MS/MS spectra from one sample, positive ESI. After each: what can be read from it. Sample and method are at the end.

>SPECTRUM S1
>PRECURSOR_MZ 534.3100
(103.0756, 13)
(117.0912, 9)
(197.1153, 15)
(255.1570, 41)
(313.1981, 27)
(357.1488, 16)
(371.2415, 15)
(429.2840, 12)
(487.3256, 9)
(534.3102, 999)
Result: Low-mass fragments fit 117.0912 C6H13O2+, 103.0756 C5H11O2+. Retention 10.3 min.

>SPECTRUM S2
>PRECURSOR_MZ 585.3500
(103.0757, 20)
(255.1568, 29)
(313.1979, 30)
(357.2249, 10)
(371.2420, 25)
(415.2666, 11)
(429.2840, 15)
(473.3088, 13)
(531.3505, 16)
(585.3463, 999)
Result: Low-mass fragments fit 103.0757 C5H11O2+. Retention 10.4 min.

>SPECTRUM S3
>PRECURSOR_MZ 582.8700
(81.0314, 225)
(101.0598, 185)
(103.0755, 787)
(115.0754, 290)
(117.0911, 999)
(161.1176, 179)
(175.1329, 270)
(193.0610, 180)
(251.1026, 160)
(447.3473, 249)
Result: Low-mass fragments fit 161.1176 C8H17O3+, 117.0911 C6H13O2+, 115.0754 C6H11O2+, 103.0755 C5H11O2+, 101.0598 C5H9O2+. Retention 10.4 min.

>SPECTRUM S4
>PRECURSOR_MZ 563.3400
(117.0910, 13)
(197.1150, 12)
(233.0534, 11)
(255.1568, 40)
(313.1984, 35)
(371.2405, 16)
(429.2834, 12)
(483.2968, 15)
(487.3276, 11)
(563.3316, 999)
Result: Low-mass fragments fit 117.0910 C6H13O2+. Tentative formulas, best first: C27H48N4NaO7+ (score 0.10, explains 94%). Retention 10.5 min.

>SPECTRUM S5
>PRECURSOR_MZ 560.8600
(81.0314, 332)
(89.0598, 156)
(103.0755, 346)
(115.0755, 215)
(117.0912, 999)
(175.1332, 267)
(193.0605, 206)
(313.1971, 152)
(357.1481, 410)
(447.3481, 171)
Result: Low-mass fragments fit 117.0912 C6H13O2+, 115.0755 C6H11O2+, 103.0755 C5H11O2+, 89.0598 C4H9O2+. Commonly read as 89.0598 (polyethylene glycol unit), though other structures fit. Retention 10.5 min.

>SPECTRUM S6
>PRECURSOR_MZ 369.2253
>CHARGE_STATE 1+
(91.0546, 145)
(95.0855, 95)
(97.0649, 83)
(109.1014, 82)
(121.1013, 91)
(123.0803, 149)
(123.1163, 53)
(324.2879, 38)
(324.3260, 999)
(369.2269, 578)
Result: Low-mass fragments fit 123.0803 C8H11O+, 121.1013 C9H13+, 109.1014 C8H13+, 97.0649 C6H9O+, 95.0855 C7H11+, 91.0546 C7H7+. Retention 10.5 min.

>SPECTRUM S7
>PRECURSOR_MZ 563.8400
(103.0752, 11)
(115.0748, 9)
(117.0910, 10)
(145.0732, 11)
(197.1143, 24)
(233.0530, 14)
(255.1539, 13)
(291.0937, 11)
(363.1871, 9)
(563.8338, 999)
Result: Low-mass fragments fit 117.0910 C6H13O2+, 103.0752 C5H11O2+. Retention 10.5 min.

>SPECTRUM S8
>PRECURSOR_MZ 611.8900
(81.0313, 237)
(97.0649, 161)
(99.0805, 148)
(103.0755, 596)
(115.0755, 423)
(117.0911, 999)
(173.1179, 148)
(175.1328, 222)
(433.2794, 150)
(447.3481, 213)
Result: Low-mass fragments fit 173.1179 C9H17O3+, 117.0911 C6H13O2+, 115.0755 C6H11O2+, 103.0755 C5H11O2+, 99.0805 C6H11O+, 97.0649 C6H9O+. Retention 10.5 min.

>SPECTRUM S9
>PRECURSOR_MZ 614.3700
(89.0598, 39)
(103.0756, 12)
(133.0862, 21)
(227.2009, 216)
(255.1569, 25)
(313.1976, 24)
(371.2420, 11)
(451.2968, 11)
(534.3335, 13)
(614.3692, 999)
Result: Low-mass fragments fit 133.0862 C6H13O3+, 103.0756 C5H11O2+, 89.0598 C4H9O2+. Commonly read as 89.0598 (polyethylene glycol unit), though other structures fit. Retention 10.5 min.

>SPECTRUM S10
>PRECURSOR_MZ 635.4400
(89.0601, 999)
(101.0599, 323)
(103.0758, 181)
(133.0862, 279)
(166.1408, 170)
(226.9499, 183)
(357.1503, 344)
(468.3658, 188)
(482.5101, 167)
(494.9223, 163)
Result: Low-mass fragments fit 133.0862 C6H13O3+, 103.0758 C5H11O2+, 101.0599 C5H9O2+, 89.0601 C4H9O2+. Commonly read as 133.0862 (polyethylene glycol unit), 89.0601 (polyethylene glycol unit), though other structures fit. Retention 10.6 min.

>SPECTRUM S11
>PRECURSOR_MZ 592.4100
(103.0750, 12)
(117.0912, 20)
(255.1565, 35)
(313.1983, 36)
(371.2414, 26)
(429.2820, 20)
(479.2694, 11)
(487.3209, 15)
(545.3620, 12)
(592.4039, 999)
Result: Low-mass fragments fit 117.0912 C6H13O2+. Retention 10.6 min.

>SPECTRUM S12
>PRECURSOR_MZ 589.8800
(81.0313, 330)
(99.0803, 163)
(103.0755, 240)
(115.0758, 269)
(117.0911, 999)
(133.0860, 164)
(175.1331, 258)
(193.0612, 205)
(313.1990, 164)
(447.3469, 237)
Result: Low-mass fragments fit 133.0860 C6H13O3+, 117.0911 C6H13O2+, 115.0758 C6H11O2+, 103.0755 C5H11O2+, 99.0803 C6H11O+. Commonly read as 133.0860 (polyethylene glycol unit), though other structures fit. Retention 10.6 min.

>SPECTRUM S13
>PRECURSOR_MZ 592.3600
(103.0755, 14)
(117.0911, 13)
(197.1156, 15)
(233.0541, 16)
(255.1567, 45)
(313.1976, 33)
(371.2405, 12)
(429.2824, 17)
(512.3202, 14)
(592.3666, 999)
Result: Low-mass fragments fit 117.0911 C6H13O2+, 103.0755 C5H11O2+. Retention 10.6 min.

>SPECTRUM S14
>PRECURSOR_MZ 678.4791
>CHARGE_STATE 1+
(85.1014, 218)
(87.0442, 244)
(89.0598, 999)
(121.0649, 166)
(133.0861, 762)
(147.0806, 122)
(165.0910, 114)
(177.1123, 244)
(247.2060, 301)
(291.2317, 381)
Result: Tentatively CCCCCCCCCc1ccc(OCCOCCOCCOCCOCCOCCOCCOCCOCCOCCO)cc1 or a related isomer (C35H64O11, [M+NH4]+). Likely class: Phenol ethers. (p = 0.52). Retention 10.6 min.
Candidates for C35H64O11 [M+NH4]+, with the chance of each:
CCCCCCCCCc1ccc(OCCOCCOCCOCCOCCOCCOCCOCCOCCOCCO)cc1 (18%)
CCCCCCC(C)(C)c1ccc(OCCOCCOCCOCCOCCOCCOCCOCCOCCOCCO)cc1 (14%)
CC(C)CC(C)CC(C)c1ccc(OCCOCCOCCOCCOCCOCCOCCOCCOCCOCCO)cc1 (6%)
none of these (62%)
Peak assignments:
85.1014 = C6H13+
87.0442 = C4H7O2+
89.0598 = C4H9O2+
121.0649 = C8H9O+
133.0861 = C6H13O3+
147.0806 = C10H11O+
165.0910 = C10H13O2+
177.1123 = C8H17O4+
247.2060 = C17H27O+
291.2317 = C19H31O2+

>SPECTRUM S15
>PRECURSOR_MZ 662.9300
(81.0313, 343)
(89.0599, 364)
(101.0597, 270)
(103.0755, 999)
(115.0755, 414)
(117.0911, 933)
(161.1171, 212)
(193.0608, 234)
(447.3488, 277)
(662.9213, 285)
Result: Low-mass fragments fit 161.1171 C8H17O3+, 117.0911 C6H13O2+, 115.0755 C6H11O2+, 103.0755 C5H11O2+, 101.0597 C5H9O2+, 89.0599 C4H9O2+. Commonly read as 89.0599 (polyethylene glycol unit), though other structures fit. Retention 10.6 min.

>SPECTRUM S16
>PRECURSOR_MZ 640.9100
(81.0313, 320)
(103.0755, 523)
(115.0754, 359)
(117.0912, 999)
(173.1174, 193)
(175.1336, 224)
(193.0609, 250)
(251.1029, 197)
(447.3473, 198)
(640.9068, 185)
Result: Low-mass fragments fit 173.1174 C9H17O3+, 117.0912 C6H13O2+, 115.0754 C6H11O2+, 103.0755 C5H11O2+. Retention 10.7 min.

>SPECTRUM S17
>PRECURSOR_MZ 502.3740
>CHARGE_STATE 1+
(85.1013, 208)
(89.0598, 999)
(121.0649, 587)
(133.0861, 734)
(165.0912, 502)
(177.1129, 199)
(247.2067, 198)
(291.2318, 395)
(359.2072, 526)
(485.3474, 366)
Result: Tentatively CCCCCCCCCc1ccc(OCCOCCOCCOCCOCCOCCO)cc1 or a related isomer (C27H48O7, [M+NH4]+). (p = 0.51). Retention 10.7 min.
Candidates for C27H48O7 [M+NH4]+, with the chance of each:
CCCCCCC(C)(C)c1ccc(OCCOCCOCCOCCOCCOCCO)cc1 (21%)
CCCCCCCCCc1ccc(OCCOCCOCCOCCOCCOCCO)cc1 (14%)
none of these (65%)
Peak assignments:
85.1013 = C6H13+
121.0649 = C8H9O+
165.0912 = C10H13O2+
247.2067 = C17H27O+
359.2072 = C18H31O7+
485.3474 = C27H49O7+ (loss of NH3)

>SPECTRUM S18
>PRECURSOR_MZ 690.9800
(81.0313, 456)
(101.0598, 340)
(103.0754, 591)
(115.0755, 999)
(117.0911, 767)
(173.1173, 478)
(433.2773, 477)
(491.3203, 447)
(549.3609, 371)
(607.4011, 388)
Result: Low-mass fragments fit 173.1173 C9H17O3+, 117.0911 C6H13O2+, 115.0755 C6H11O2+, 103.0754 C5H11O2+, 101.0598 C5H9O2+. Retention 10.7 min.

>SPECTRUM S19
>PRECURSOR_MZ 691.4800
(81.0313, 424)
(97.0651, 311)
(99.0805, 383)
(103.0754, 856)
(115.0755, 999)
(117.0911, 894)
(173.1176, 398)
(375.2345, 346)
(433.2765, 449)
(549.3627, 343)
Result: Low-mass fragments fit 173.1176 C9H17O3+, 117.0911 C6H13O2+, 115.0755 C6H11O2+, 103.0754 C5H11O2+, 99.0805 C6H11O+, 97.0651 C6H9O+. Retention 10.8 min.

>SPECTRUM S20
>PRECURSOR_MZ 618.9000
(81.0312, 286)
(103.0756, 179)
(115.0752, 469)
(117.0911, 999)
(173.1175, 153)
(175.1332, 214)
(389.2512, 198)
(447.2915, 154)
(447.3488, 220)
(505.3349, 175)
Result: Low-mass fragments fit 173.1175 C9H17O3+, 117.0911 C6H13O2+, 115.0752 C6H11O2+, 103.0756 C5H11O2+. Retention 10.8 min.

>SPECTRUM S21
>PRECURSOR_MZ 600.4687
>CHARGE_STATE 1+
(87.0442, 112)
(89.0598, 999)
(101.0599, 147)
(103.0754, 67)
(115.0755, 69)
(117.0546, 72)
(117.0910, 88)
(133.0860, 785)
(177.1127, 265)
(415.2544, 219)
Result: Likely Polidocanol, CCCCCCCCCCCCOCCOCCOCCOCCOCCOCCOCCOCCOCCO or a close isomer (C30H62O10, [M+NH4]+). (p = 0.85). Retention 10.8 min.
Candidates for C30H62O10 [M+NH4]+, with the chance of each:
Polidocanol, CCCCCCCCCCCCOCCOCCOCCOCCOCCOCCOCCOCCOCCO (85%)
none of these (15%)
Peak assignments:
87.0442 = C4H7O2+
89.0598 = C4H9O2+
101.0599 = C5H9O2+
103.0754 = C5H11O2+
115.0755 = C6H11O2+
117.0546 = C5H9O3+
117.0910 = C6H13O2+
133.0860 = C6H13O3+
177.1127 = C8H17O4+
415.2544 = C18H39O10+

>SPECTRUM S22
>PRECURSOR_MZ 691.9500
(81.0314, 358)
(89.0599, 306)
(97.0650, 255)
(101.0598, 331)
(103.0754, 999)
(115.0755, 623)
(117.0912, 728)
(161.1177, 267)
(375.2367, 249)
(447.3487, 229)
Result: Low-mass fragments fit 161.1177 C8H17O3+, 117.0912 C6H13O2+, 115.0755 C6H11O2+, 103.0754 C5H11O2+, 101.0598 C5H9O2+, 97.0650 C6H9O+, 89.0599 C4H9O2+. Commonly read as 89.0599 (polyethylene glycol unit), though other structures fit. Retention 10.8 min.

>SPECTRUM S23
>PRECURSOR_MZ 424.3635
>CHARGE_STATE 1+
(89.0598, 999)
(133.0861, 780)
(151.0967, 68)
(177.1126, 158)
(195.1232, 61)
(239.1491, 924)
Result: Likely Laureth-5, CCCCCCCCCCCCOCCOCCOCCOCCOCCO or a close isomer (C22H46O6, [M+NH4]+). (p = 0.78). Retention 10.8 min.
Candidates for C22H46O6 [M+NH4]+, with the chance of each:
Laureth-5, CCCCCCCCCCCCOCCOCCOCCOCCOCCO (49%)
CCCCCCCCCCC(C)OCCOCCOCCOCCOCCO (17%)
CCCCCCCCCC(CC)OCCOCCOCCOCCOCCO (9%)
CCCCCCCC(CCCC)OCCOCCOCCOCCOCCO (4%)
none of these (21%)
Peak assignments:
151.0967 = C6H15O4+
195.1232 = C8H19O5+
239.1491 = C10H23O6+

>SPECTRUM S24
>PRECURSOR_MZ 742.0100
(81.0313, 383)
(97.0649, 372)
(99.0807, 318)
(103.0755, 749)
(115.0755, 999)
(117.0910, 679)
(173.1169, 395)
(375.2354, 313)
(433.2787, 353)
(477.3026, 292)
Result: Low-mass fragments fit 117.0910 C6H13O2+, 115.0755 C6H11O2+, 103.0755 C5H11O2+, 99.0807 C6H11O+, 97.0649 C6H9O+. Retention 10.8 min.

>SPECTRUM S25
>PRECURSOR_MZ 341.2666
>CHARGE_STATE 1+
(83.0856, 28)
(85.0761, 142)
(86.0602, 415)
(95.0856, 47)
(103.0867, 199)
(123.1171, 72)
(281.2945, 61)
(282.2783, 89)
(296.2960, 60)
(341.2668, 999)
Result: The ion is C18H38NaO4+. Another ion of the same compound would help confirm this. Retention 10.9 min.

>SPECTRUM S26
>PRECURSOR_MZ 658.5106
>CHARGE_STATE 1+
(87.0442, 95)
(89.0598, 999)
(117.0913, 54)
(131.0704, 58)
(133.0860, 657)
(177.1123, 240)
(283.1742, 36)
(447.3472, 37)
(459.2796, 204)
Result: C33H72NO11+; most likely C33H68O11 as [M+NH4]+. No structure assigned. (p = 0.78). Retention 11.0 min.
Candidates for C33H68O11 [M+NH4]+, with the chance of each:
C13-Alcohol-10-ethoxylate, CCCCCCCCCCCCCOCCOCCOCCOCCOCCOCCOCCOCCOCCOCCO (23%)
CCCCCCCCCCCC(C)OCCOCCOCCOCCOCCOCCOCCOCCOCCOCCO (20%)
CC(C)CCCCCCCCCCOCCOCCOCCOCCOCCOCCOCCOCCOCCOCCO (5%)
none of these (52%)
Peak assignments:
87.0442 = C4H7O2+
89.0598 = C4H9O2+
117.0913 = C6H13O2+
131.0704 = C6H11O3+
133.0860 = C6H13O3+
177.1123 = C8H17O4+
459.2796 = C20H43O11+

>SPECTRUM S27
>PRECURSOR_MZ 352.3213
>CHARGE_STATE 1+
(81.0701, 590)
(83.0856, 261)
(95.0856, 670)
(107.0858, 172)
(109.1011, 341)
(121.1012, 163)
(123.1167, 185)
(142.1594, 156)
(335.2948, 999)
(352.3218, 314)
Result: A weak lead: FA 22:3, C22H38O2, [M+NH4]+. (p = 0.54). Retention 11.0 min.
Peak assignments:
81.0701 = C6H9+
83.0856 = C6H11+
95.0856 = C7H11+
107.0858 = C8H11+
109.1011 = C8H13+
121.1012 = C9H13+
123.1167 = C9H15+
335.2948 = C22H39O2+ (loss of NH3)
352.3218 = C22H42NO2+ (precursor)

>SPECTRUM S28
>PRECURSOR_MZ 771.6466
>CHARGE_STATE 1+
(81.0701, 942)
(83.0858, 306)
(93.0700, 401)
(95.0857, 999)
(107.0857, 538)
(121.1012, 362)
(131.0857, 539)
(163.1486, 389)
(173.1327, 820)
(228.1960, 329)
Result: Tentative composition C44H87N2O8+. Another ion of the same compound would help confirm this. (p = 0.59). Retention 11.3 min.
Peak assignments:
81.0701 = C6H9+
83.0858 = C6H11+
93.0700 = C7H9+
95.0857 = C7H11+
107.0857 = C8H11+
121.1012 = C9H13+
131.0857 = C10H11+
163.1486 = C12H19+
173.1327 = C13H17+
228.1960 = C13H26NO2+

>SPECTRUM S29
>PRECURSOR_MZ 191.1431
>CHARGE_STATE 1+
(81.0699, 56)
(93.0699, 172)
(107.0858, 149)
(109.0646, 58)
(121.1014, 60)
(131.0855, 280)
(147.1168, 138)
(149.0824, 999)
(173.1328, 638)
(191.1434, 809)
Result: The ion is C13H19O+. (p = 0.98). Retention 11.3 min.
Peak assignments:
81.0699 = C6H9+
93.0699 = C7H9+ (loss of C6H10O)
107.0858 = C8H11+ (loss of C5H8O)
109.0646 = C7H9O+ (loss of C6H10)
121.1014 = C9H13+ (loss of C4H6O)
131.0855 = C10H11+ (loss of C3H8O)
147.1168 = C11H15+ (loss of C2H4O)
173.1328 = C13H17+ (loss of H2O)
191.1434 = C13H19O+ (precursor)

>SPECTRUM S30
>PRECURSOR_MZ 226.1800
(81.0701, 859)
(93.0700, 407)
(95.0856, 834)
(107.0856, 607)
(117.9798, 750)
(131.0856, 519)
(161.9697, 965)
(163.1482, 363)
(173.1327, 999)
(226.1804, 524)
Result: C13H24NO2+; most likely C13H23NO2 as [M+H]+. No structure assigned. (p = 0.74). Retention 11.4 min.
Peak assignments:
81.0701 = C6H9+
93.0700 = C7H9+
95.0856 = C7H11+
107.0856 = C8H11+
131.0856 = C10H11+ (loss of C3H13NO2)
163.1482 = C12H19+ (loss of CH5NO2)
173.1327 = C13H17+ (loss of 2 H2O + NH3)
226.1804 = C13H24NO2+ (precursor)

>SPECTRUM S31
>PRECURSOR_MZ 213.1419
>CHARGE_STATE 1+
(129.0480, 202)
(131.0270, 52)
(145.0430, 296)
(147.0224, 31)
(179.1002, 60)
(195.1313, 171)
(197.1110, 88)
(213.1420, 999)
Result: Tentative composition C11H21N2S+. Another ion of the same compound would help confirm this. Retention 11.7 min.

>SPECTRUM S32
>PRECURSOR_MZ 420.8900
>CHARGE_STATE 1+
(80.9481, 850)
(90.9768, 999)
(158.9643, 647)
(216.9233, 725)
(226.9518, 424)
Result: Reads as inorganic or metal-containing ion. (p = 0.80). Retention 11.8 min.

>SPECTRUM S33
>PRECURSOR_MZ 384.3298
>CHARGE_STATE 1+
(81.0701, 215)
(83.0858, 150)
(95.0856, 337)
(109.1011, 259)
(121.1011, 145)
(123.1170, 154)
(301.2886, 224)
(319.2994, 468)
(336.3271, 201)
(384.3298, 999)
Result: C23H46NOS+; most likely C23H45NOS as [M+H]+. No structure assigned. (p = 0.82). Retention 11.9 min.
Peak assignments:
81.0701 = C6H9+
83.0858 = C6H11+
95.0856 = C7H11+
109.1011 = C8H13+
121.1011 = C9H13+
123.1170 = C9H15+
301.2886 = C22H37+ (loss of CH9NOS)
319.2994 = C22H39O+ (loss of CH7NS)
336.3271 = C22H42NO+ (loss of CH4S)
384.3298 = C23H46NOS+ (precursor)

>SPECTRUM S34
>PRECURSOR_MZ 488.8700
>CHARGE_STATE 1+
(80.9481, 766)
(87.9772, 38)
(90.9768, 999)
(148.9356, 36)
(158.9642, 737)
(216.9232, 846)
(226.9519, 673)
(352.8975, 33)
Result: Reads as inorganic or metal-containing ion. (p = 0.80). Retention 12.2 min.

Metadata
Source: Pseudo-nitzschia subpacifica
Mass spectrometer: Q-Exactive
Sample: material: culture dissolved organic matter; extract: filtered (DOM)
Study: Pseudonitzschia Metabolomes
Repository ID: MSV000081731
